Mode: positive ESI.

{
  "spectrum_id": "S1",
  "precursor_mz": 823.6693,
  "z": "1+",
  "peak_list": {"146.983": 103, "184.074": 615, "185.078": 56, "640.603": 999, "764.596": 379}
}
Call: Likely formula C46H93N2O6P ([M+Na]+, ion C46H93N2NaO6P+). This scan alone may not settle the call. Confidence 0.81. Observed at 24.3 min.
Annotated peaks: 146.983 = C2H5NaO4P+; 764.596 = C43H84NNaO6P+

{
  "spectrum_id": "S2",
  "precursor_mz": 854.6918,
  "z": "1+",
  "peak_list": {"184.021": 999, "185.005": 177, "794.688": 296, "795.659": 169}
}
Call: Tentative composition C50H95NO7P+. The selected precursor is its M+2 isotope peak. Observed at 24.3 min.

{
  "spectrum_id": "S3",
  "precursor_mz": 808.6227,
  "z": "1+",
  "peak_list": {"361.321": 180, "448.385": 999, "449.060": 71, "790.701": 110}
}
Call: The ion is C47H87NO7P+. This scan alone may not settle the call. Confidence 0.97. Observed at 24.3 min.

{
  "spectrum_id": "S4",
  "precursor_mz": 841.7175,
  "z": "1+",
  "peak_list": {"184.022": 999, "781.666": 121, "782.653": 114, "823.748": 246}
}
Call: Tentative composition C49H98N2O6P+. This scan alone may not settle the call. Some main peaks are unassigned, so the spectrum may be mixed. Observed at 24.5 min.

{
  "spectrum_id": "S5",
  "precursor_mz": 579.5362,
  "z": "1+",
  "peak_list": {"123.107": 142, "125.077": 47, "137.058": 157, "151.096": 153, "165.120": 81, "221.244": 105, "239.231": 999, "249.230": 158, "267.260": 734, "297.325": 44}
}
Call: The ion is C37H71O4+. This scan alone may not settle the call. Observed at 24.5 min.

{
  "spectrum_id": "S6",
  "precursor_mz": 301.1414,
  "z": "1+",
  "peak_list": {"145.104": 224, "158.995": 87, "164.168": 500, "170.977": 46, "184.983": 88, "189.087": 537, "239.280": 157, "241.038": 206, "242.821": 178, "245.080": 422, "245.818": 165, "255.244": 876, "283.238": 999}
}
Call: The ion is C16H22NaO4+. Another ion of the same compound would help confirm this. Some main peaks are unassigned, so the spectrum may be mixed. Observed at 24.5 min.

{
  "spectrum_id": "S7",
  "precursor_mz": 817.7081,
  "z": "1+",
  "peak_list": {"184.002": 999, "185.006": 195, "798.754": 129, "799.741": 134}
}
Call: A weak lead: SM 42:1;O2, C47H95N2O6P, [M+H]+. The selected precursor is its M+2 isotope peak. Confidence 0.51. Observed at 24.5 min.

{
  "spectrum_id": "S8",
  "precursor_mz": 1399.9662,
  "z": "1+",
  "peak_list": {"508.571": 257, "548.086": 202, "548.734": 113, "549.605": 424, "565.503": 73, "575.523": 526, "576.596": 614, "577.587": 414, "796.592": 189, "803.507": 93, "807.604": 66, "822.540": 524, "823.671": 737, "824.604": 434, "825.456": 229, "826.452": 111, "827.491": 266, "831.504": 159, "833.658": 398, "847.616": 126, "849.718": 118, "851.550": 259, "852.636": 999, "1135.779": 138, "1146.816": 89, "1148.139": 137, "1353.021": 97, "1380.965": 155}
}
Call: Tentative composition C77H141O17P2+. Another ion of the same compound would help confirm this. Some main peaks are unassigned, so the spectrum may be mixed. Observed at 24.6 min.

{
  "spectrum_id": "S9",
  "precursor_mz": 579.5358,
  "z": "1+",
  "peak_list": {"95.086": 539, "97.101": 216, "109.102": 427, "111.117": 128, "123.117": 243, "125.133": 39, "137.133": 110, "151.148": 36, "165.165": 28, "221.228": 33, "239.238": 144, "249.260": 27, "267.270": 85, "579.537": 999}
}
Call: Tentative composition C37H71O4+. Observed at 24.6 min.
Annotated peaks: 95.086 = C7H11+; 97.101 = C7H13+; 109.102 = C8H13+; 111.117 = C8H15+; 123.117 = C9H15+; 125.133 = C9H17+; 137.133 = C10H17+; 151.148 = C11H19+; 165.165 = C12H21+; 221.228 = C16H29+; 239.238 = C16H31O+; 267.270 = C18H35O+; 579.537 = precursor

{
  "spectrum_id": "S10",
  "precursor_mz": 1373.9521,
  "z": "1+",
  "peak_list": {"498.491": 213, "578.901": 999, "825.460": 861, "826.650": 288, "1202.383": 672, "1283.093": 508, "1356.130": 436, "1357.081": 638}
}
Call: Tentative composition C75H139O17P2+. Another ion of the same compound would help confirm this. Observed at 24.7 min.

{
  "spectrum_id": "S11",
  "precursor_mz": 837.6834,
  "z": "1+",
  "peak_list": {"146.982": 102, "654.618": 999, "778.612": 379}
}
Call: Likely the lipid SM 42:1;O2 (C47H95N2O6P, [M+Na]+). Confidence 0.83. Observed at 24.7 min.
Annotated peaks: 146.982 = C2H5NaO4P+; 778.612 = C44H86NNaO6P+

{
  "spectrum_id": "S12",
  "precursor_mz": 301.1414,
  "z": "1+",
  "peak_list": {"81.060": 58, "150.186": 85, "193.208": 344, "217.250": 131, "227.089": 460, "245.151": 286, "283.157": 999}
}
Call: Tentative composition C16H22NaO4+. Some main peaks are unassigned, so the spectrum may be mixed. Observed at 24.7 min.

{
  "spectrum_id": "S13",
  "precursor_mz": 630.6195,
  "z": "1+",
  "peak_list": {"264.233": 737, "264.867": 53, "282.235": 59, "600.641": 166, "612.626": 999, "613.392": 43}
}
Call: The ion is C42H80NO2+. This scan alone may not settle the call. Some main peaks are unassigned, so the spectrum may be mixed. Observed at 24.7 min.

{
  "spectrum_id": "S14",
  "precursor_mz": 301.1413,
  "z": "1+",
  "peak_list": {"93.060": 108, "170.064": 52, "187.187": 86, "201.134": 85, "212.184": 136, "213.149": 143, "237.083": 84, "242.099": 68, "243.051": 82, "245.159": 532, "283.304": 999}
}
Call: The ion is C16H22NaO4+. Another ion of the same compound would help confirm this. Some main peaks are unassigned, so the spectrum may be mixed. Observed at 24.9 min.

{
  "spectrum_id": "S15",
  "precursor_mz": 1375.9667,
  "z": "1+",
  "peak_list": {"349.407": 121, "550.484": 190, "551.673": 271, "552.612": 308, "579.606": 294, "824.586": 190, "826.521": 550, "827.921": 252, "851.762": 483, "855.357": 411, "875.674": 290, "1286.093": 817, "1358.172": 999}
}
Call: Tentative composition C75H141O17P2+. Another ion of the same compound would help confirm this. Observed at 25.0 min.

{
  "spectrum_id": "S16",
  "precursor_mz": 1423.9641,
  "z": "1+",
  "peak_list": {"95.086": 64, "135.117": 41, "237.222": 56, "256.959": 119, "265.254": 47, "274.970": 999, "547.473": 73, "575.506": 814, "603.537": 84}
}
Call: A weak lead: CL 68:4, C77H142O17P2, [M+Na]+. Confidence 0.52. Observed at 25.0 min.
Annotated peaks: 95.086 = C7H11+; 135.117 = C10H15+; 237.222 = C16H29O+; 256.959 = C3H8NaO8P2+; 265.254 = C18H33O+; 274.970 = C3H10NaO9P2+

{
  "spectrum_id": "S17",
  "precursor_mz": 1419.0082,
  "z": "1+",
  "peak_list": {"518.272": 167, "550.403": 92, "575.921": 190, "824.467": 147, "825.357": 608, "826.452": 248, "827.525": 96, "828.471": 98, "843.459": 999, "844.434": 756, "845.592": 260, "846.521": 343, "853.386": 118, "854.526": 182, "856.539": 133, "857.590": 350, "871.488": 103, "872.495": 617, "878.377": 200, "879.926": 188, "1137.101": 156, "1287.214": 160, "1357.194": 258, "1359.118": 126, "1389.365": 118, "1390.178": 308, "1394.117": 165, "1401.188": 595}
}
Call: Tentative composition C77H146NO17P2+. Some main peaks are unassigned, so the spectrum may be mixed. Observed at 25.1 min.

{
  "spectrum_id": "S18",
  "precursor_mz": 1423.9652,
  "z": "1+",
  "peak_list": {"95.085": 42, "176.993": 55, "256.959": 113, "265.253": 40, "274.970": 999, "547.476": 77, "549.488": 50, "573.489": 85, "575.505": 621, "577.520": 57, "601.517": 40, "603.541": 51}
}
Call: A weak lead: CL 68:4, C77H142O17P2, [M+Na]+. Confidence 0.52. Observed at 25.2 min.
Annotated peaks: 95.085 = C7H11+; 176.993 = C3H7NaO5P+; 256.959 = C3H8NaO8P2+; 265.253 = C18H33O+; 274.970 = C3H10NaO9P2+

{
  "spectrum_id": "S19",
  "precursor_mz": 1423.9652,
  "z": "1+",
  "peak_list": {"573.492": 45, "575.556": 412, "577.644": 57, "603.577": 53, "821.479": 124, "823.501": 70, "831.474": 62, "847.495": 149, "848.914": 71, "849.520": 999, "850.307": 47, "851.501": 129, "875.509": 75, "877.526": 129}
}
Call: Tentative composition C77H142NaO17P2+. This scan alone may not settle the call. Some main peaks are unassigned, so the spectrum may be mixed. Observed at 25.2 min.

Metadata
Organism or sample type: Homo sapiens
Acquired on: LTQ Orbitrap Velos
Dose: 5 uM
Material: cultured cells (lipid extract)
Time: 72 h
Method: positive ion mode lipidomics, LC-MS/MS
Strain: Huh7 cell line
Project: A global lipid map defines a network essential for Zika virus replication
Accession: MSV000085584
